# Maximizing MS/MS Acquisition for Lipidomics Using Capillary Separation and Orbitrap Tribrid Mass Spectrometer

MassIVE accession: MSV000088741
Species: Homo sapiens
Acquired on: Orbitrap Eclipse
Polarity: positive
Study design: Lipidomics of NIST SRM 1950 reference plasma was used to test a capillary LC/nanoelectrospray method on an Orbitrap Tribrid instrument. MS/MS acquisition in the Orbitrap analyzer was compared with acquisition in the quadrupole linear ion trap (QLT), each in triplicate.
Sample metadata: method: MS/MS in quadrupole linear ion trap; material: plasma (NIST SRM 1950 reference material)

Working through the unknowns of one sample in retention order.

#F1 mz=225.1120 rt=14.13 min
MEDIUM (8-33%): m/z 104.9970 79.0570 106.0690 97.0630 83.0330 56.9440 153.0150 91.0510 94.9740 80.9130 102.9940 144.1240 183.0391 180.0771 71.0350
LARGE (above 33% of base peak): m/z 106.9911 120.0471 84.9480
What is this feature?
Composition C12H17O4+; not identified further. This scan alone may not settle the call. Much of the strong signal is not assigned to this ion.

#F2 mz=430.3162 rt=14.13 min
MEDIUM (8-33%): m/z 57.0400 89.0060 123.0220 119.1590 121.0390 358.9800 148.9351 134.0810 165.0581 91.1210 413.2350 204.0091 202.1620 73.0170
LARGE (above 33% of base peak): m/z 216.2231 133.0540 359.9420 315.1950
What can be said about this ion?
Tentative composition C23H44NO6+. This scan alone may not settle the call. Much of the strong signal is not assigned to this ion.

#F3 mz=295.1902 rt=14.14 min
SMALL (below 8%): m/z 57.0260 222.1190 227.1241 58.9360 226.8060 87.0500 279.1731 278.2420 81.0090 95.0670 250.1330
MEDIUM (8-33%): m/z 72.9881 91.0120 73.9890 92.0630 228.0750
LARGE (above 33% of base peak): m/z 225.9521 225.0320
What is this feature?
Likely siloxane background ion. This scan alone may not settle the call. (p = 0.93)

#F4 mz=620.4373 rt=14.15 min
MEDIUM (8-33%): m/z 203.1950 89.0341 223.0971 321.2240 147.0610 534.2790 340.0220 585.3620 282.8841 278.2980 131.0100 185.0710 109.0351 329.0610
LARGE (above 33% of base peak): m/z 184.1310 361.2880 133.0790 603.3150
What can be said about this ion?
Composition C32H62NO10+; not identified further. This scan alone may not settle the call. Much of the strong signal is not assigned to this ion.

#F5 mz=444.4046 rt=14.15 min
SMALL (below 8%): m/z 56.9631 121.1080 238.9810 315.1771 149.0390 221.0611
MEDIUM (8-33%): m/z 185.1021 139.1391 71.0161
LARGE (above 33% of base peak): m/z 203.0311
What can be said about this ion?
Composition C26H54NO4+; not identified further. This scan alone may not settle the call. Much of the strong signal is not assigned to this ion.

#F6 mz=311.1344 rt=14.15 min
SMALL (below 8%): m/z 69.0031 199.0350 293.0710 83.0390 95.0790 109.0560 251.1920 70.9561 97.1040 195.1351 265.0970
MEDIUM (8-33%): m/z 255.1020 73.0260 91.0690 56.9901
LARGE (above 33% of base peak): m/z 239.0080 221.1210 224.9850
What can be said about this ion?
Likely siloxane background ion. This scan alone may not settle the call. (p = 0.93)

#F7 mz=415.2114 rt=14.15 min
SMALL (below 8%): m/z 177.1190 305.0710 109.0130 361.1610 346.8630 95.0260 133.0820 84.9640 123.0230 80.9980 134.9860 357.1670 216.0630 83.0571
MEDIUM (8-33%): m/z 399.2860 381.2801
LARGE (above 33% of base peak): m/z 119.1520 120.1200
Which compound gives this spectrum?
Tentative composition C24H31O6+. Much of the strong signal is not assigned to this ion.

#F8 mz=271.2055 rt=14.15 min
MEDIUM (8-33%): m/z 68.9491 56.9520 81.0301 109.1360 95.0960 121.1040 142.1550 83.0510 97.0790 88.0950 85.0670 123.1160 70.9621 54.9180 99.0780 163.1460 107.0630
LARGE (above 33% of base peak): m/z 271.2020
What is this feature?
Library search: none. No confident formula.

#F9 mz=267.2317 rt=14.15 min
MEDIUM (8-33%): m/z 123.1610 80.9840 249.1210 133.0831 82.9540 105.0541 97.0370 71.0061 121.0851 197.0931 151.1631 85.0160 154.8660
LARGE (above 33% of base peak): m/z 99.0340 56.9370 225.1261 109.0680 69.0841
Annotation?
Tentative composition C17H31O2+. Much of the strong signal is not assigned to this ion.

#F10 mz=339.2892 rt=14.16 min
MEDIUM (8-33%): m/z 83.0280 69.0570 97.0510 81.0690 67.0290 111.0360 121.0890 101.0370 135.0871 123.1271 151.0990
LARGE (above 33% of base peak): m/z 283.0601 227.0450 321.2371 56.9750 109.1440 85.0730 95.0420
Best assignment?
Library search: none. No confident formula.

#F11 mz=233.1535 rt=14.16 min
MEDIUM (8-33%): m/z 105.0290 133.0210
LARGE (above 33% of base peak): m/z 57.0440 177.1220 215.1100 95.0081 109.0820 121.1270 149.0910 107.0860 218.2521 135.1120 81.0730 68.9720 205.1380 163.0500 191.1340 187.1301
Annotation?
Tentative composition C15H21O2+. Much of the strong signal is not assigned to this ion.

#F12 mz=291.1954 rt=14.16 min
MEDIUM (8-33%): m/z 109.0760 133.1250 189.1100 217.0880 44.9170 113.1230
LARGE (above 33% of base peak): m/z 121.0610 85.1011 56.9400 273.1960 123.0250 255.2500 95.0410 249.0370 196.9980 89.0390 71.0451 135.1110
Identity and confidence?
Tentative composition C18H27O3+. Much of the strong signal is not assigned to this ion.

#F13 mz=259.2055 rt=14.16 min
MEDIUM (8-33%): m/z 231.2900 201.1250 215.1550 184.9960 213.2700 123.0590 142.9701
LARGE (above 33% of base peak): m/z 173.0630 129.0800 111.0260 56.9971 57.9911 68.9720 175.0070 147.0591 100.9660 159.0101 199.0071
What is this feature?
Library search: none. No confident formula.

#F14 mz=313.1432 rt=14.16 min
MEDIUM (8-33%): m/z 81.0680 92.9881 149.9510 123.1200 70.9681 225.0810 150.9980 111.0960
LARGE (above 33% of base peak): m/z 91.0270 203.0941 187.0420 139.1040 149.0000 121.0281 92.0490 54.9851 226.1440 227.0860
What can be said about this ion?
Composition C19H21O4+; not identified further. This scan alone may not settle the call. Much of the strong signal is not assigned to this ion.

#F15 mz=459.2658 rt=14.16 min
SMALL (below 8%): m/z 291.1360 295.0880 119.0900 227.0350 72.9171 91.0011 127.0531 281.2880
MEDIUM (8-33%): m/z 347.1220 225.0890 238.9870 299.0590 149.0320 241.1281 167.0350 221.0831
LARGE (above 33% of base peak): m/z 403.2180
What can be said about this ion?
Likely siloxane background ion. This scan alone may not settle the call. (p = 0.93)
